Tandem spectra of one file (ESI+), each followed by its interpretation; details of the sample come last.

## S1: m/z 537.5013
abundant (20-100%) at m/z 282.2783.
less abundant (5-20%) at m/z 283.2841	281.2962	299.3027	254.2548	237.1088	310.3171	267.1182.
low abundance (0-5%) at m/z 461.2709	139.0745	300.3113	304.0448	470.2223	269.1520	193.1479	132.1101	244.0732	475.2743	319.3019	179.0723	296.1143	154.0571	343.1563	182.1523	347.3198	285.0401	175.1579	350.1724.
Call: Candidate ion formulas, none certain: C33H65N2O3+ (score 0.51, explains 68%). If right, neutral C33H64N2O3, [M+H]+. Assuming C33H65N2O3+: peaks explained: 299.3027 C18H39N2O+, 282.2783 C18H36NO+, 281.2962 C18H37N2+, 139.0745 C8H11O2+. Elutes at 13.1 min.

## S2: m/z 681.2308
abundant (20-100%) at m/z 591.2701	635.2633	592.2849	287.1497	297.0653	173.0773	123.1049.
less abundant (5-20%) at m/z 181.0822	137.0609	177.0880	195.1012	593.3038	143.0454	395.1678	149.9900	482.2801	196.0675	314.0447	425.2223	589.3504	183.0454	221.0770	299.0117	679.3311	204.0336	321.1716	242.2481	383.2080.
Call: Not annotated. Elutes at 19.1 min.

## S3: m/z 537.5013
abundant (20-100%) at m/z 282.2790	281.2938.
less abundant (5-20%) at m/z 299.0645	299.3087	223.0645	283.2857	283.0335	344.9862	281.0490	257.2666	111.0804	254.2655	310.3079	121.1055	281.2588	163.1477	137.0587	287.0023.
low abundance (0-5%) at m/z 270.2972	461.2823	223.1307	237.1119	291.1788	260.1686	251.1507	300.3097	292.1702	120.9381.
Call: Candidate ion formulas, none certain: C33H65N2O3+ (score 0.50, explains 63%). Elutes at 19.3 min.

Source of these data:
Source given for the study: Colostethus panamansis
Acquired on: maXis
Sample: extract: ethyl acetate; medium: R2A broth; setting: ventral skin
Project: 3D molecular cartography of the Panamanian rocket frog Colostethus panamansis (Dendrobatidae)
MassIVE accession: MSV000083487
